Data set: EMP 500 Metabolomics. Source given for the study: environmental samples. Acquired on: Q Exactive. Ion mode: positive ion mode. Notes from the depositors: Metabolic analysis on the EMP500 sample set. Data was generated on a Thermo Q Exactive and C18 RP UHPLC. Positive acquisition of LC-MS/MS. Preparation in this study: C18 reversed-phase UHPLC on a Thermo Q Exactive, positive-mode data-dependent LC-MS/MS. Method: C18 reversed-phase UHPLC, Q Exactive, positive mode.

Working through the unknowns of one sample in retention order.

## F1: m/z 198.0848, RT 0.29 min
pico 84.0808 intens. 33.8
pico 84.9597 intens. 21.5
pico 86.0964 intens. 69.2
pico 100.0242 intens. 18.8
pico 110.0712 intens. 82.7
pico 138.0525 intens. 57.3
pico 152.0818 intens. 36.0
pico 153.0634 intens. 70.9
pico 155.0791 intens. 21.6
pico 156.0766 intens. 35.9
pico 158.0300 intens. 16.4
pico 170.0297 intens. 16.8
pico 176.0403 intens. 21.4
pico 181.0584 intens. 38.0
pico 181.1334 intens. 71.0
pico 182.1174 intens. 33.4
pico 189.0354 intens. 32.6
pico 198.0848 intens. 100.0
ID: Losses from the precursor: NH3 to 181.0584, HNCO to 155.0791, CH3NO to 153.0634. Tentatively Citrulline, NC(=O)NCCCC(N)C(=O)O (C6H13N3O3, [M+Na]+). Likely class: Carboxylic acids and derivatives. A better scan would help confirm this. Estimated probability 0.61.
Structure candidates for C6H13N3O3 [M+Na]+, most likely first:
  61% Citrulline, NC(=O)NCCCC(N)C(=O)O
  39% other

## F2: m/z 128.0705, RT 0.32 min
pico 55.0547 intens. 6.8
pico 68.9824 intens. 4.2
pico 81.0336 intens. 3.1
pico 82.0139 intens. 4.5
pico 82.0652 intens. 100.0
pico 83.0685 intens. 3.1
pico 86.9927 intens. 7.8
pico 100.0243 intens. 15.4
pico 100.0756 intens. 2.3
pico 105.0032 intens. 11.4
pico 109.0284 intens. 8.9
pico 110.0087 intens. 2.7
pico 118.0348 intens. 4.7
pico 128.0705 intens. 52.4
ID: Losses from the precursor: CH2O2 to 82.0652. Peaks explained: 82.0652 C5H8N+, 55.0547 C4H7+. Best ion formula, uncertain: C6H10NO2+. Estimated probability 0.72.

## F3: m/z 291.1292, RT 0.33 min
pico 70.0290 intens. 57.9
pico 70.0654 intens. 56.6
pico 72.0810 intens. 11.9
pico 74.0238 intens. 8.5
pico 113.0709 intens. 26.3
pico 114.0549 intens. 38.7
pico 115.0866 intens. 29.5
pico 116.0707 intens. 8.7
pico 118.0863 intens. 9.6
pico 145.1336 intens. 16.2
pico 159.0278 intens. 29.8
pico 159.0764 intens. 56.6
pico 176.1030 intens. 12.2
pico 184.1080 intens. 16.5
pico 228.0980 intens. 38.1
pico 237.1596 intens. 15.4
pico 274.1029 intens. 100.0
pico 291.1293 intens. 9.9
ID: Losses from the precursor: NH3 to 274.1029. Fragments: 274.1029 C10H16N3O6+, 228.0980 C9H14N3O4+, 159.0764 C6H11N2O3+, 114.0549 C5H8NO2+, 70.0654 C4H8N+, 70.0290 C3H4NO+. Likely NC(=O)NCCCC(NC(=O)CC(N)C(=O)O)C(=O)O (C10H18N4O6, [M+H]+). Estimated probability 0.74.
Structure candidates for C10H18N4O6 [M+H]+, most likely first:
  74% NC(=O)NCCCC(NC(=O)CC(N)C(=O)O)C(=O)O
  26% other

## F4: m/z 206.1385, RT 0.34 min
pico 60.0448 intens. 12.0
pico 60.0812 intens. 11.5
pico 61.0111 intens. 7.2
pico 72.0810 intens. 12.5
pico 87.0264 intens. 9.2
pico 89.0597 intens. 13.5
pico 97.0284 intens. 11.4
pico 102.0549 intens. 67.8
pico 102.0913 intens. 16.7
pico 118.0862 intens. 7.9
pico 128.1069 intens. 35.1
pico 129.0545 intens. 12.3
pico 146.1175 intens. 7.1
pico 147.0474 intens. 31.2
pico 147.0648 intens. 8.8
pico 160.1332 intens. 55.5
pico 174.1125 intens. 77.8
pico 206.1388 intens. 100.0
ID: Losses from the precursor: CH4O to 174.1125, CH2O2 to 160.1332, C3H9N to 147.0648, C6H10O4 to 60.0812. Main product ions: 174.1125 C8H16NO3+, 160.1332 C8H18NO2+, 102.0549 C4H8NO2+. Ion C9H20NO4+, likely [M+H]+ of C9H19NO4; structure open. Estimated probability 0.81.

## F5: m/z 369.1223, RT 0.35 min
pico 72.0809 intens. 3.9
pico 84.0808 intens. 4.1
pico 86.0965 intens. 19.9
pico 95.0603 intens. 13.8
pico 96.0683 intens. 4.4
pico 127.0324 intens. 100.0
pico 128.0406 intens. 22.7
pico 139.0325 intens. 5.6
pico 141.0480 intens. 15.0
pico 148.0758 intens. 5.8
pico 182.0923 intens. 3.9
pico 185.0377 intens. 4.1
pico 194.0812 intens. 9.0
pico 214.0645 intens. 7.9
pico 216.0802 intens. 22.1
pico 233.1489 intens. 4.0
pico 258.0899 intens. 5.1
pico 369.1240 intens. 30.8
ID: By mass alone: 95.0603 C5H7N2+, 86.0965 C5H12N+. Candidate ion formulas, none certain: C15H21N4O5S+, score 0.22.

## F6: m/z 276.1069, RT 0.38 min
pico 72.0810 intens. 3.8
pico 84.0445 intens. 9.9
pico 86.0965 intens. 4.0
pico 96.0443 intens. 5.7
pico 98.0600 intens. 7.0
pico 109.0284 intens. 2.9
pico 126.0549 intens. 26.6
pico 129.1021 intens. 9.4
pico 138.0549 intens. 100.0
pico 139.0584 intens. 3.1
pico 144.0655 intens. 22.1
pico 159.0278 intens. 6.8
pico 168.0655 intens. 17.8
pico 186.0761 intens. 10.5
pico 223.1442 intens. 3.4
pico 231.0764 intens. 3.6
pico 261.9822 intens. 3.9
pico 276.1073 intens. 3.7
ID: Losses from the precursor: C5H8O4 to 144.0655. Fragment formulas: 186.0761 C8H12NO4+, 168.0655 C8H10NO3+, 144.0655 C6H10NO3+, 138.0549 C7H8NO2+, 126.0549 C6H8NO2+, 84.0445 C4H6NO+. Likely N-Acetylmuramic Acid, CC(=O)NC1C(O)OC(CO)C(O)C1OC(C)C(=O)O (C11H19NO8, [M+H-H2O]+). Likely class: Organooxygen compounds. Estimated probability 0.76.
Structure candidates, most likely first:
  76% N-Acetylmuramic Acid, CC(=O)NC1C(O)OC(CO)C(O)C1OC(C)C(=O)O as [M+H-H2O]+
  13% CC(O)=NC1C2OCC(O2)C(O)C1OC(C)C(=O)O as [M+H]+
  11% other

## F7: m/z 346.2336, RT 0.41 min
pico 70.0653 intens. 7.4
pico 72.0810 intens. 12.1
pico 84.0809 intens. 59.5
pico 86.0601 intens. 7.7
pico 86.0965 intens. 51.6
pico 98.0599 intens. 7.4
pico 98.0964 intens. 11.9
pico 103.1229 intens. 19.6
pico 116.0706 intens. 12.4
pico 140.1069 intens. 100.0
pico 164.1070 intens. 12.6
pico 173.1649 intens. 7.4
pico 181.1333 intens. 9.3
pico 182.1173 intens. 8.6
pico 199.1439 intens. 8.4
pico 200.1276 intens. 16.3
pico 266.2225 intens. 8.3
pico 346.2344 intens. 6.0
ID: By mass alone: 116.0706 C5H10NO2+, 103.1229 C5H15N2+, 98.0964 C6H12N+, 86.0965 C5H12N+, 86.0601 C4H8NO+, 84.0809 C5H10N+, 72.0810 C4H10N+, 70.0653 C4H8N+. Candidate ion formulas, none certain: C16H32N3O5+, score 0.33.

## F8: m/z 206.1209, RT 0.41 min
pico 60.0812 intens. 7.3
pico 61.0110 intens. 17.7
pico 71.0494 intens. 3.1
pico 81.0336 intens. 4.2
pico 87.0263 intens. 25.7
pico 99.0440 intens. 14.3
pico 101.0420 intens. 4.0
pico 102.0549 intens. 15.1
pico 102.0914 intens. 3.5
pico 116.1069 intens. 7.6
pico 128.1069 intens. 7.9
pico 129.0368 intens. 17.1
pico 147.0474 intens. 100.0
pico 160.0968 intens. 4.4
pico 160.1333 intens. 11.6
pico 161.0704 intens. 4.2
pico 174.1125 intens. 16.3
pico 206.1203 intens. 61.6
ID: Losses from the precursor: C3H9N to 147.0474. Candidate ion formulas, none certain: C9H20NO2S+, score 0.72. Top candidate: [M+H]+ of C9H19NO2S. If C9H20NO2S+: main product ions: 147.0474 C6H11O2S+, 129.0368 C6H9OS+, 102.0549 C4H8NO2+, 99.0440 C5H7O2+, 87.0263 C4H7S+, 61.0110 C2H5S+.

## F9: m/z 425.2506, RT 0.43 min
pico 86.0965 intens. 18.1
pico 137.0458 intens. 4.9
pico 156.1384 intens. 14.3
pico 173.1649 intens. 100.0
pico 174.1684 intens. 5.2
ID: By mass alone: 86.0965 C5H12N+.

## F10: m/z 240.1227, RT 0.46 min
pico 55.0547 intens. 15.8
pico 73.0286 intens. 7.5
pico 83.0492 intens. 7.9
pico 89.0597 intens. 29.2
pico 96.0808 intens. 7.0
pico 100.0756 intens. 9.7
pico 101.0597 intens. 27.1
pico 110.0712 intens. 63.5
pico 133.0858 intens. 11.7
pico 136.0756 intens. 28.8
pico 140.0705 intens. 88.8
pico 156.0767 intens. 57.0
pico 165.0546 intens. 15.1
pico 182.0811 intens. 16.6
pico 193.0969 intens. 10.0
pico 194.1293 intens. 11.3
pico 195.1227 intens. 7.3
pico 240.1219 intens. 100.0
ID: Ion formula C12H18NO4+; adduct and structure open. A better scan would help confirm this. Estimated probability 0.96.
Structure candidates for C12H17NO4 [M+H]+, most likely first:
  16% CCc1c(O)c(=O)ccn1CCCCC(=O)O (in silico)
  84% other

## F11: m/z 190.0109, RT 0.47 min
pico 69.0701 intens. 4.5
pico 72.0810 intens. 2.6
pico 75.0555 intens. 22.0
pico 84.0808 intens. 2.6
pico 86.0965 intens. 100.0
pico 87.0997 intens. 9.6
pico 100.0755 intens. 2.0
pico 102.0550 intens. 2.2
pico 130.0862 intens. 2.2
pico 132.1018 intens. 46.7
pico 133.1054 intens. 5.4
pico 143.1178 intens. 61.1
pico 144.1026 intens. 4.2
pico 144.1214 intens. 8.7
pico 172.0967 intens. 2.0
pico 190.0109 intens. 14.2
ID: No confident match or formula.

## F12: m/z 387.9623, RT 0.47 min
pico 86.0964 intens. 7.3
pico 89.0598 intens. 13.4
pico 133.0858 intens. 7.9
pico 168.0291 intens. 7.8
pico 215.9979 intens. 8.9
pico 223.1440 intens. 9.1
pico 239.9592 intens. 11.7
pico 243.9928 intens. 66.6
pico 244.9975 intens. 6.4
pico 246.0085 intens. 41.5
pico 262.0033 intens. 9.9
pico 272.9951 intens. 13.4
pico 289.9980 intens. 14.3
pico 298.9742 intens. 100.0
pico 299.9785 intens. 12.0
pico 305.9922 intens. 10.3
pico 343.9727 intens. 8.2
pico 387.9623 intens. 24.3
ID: Reads as iron adduct ion (FeC14H8N2O8+). Estimated probability 0.82.

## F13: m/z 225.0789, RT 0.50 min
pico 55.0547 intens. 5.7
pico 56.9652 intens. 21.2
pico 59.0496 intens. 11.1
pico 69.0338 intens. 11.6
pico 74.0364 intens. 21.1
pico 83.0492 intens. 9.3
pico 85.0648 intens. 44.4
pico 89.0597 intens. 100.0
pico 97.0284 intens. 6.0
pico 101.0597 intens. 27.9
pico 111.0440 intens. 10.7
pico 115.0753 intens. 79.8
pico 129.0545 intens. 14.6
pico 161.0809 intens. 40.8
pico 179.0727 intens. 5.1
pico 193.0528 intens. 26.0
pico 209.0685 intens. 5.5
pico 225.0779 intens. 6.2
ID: Losses from the precursor: CH4O to 193.0528. Peaks explained: 115.0753 C6H11O2+, 89.0597 C4H9O2+. Ion C8H17O5S+, likely [M+H]+ of C8H16O5S; structure open. Estimated probability 0.87.

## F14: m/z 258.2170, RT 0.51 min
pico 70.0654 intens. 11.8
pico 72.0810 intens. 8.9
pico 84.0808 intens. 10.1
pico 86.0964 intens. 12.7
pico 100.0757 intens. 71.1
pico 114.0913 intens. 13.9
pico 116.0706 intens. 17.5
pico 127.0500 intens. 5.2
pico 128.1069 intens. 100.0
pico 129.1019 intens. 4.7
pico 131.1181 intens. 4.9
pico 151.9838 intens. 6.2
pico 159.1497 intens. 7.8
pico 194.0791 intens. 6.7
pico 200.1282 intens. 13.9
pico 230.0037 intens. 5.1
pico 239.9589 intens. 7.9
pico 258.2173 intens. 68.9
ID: Fragment formulas: 128.1069 C7H14NO+, 100.0757 C5H10NO+. Ion C13H28N3O2+, likely [M+H]+ of C13H27N3O2; structure open. Estimated probability 0.82.
Structure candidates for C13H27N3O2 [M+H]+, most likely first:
  12% CCCC(=O)NCCCCNCCCNC(C)=O (in silico)
  7% CCCC(=O)NCCCNCCCCNC(C)=O (in silico)
  81% other

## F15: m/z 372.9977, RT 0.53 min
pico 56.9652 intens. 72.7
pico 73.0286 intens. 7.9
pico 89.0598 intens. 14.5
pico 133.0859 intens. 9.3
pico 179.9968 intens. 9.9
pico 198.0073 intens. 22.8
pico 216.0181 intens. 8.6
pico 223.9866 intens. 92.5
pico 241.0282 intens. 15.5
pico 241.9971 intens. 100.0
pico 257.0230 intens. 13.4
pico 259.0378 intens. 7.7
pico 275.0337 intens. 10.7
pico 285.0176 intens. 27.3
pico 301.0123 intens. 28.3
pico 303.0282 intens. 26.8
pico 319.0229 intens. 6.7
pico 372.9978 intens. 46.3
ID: By mass alone: 89.0598 C4H9O2+, 73.0286 C3H5O2+.
